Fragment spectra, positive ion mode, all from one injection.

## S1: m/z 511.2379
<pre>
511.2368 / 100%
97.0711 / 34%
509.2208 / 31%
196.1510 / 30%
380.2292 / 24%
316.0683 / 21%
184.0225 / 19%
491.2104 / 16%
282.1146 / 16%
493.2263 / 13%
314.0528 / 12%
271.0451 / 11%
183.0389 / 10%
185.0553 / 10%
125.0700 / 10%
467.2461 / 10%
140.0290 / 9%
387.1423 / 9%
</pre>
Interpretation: Losses from the precursor: H2O to 493.2263, CO2 to 467.2461. No confident formula. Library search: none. Elutes at 2.5 min.

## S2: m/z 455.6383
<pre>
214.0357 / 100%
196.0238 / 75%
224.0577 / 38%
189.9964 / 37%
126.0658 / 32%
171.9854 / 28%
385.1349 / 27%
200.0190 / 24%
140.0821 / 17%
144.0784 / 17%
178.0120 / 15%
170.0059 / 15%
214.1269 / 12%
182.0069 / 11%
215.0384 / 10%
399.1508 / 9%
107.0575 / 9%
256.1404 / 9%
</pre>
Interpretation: By mass alone: 140.0821 C6H10N3O+, 126.0658 C5H8N3O+. No confident formula. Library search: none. Elutes at 2.6 min.

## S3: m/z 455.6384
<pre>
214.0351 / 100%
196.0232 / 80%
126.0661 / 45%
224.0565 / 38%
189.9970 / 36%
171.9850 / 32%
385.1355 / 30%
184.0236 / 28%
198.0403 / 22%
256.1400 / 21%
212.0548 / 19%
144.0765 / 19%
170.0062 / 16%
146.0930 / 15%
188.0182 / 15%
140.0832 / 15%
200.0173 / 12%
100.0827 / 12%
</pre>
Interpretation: By mass alone: 144.0765 C5H10N3O2+, 126.0661 C5H8N3O+. No confident formula. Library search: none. Elutes at 2.6 min.

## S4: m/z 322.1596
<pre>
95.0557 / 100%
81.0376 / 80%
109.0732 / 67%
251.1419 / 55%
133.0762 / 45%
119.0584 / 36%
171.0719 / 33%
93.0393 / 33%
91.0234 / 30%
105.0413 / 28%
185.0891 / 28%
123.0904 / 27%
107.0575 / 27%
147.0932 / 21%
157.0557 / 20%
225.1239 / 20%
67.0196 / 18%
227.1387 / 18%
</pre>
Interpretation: By mass alone: 133.0762 C8H9N2+. No confident formula. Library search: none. Elutes at 2.7 min.

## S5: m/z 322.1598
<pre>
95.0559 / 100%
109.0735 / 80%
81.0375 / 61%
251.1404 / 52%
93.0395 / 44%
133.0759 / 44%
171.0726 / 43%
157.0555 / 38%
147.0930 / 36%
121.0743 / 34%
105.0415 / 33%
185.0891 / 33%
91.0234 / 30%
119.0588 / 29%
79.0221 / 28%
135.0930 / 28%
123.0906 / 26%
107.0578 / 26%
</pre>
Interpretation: By mass alone: 133.0759 C8H9N2+. No confident formula. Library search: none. Elutes at 2.8 min.

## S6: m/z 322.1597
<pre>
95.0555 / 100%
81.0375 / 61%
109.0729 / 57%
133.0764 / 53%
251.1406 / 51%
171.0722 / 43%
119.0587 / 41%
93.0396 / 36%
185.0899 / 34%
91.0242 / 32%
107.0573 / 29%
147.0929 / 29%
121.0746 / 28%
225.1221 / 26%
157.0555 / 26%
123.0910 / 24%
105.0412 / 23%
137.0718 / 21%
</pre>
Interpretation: By mass alone: 133.0764 C8H9N2+. No confident formula. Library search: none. Elutes at 2.8 min.

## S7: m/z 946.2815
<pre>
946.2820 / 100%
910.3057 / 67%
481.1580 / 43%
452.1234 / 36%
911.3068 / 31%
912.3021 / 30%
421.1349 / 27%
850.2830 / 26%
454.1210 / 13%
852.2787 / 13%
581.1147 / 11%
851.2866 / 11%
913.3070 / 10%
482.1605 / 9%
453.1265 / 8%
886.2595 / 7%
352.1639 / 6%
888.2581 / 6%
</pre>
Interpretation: Losses from the precursor: HCl to 910.3057, C2H4O2 to 886.2595. No confident formula. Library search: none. Elutes at 2.8 min.

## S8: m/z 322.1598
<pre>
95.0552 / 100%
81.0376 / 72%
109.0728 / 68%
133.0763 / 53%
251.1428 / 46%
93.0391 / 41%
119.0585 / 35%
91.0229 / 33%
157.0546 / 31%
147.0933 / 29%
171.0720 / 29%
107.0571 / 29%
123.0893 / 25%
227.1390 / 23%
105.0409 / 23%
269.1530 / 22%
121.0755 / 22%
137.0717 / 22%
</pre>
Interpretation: By mass alone: 133.0763 C8H9N2+, 121.0755 C7H9N2+. No confident formula. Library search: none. Elutes at 2.8 min.

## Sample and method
Sample origin: Lyngbya sp.
MS platform: impact HD
Setting: Papua New Guinea
Material: cyanobacterial biomass
Shrimp association: shrimp
Latitude and longitude as deposited: 10.26 S, 150.77 E
Extract: dichloromethane-methanol (2:1)
Project: Moorena bouillonii extracts
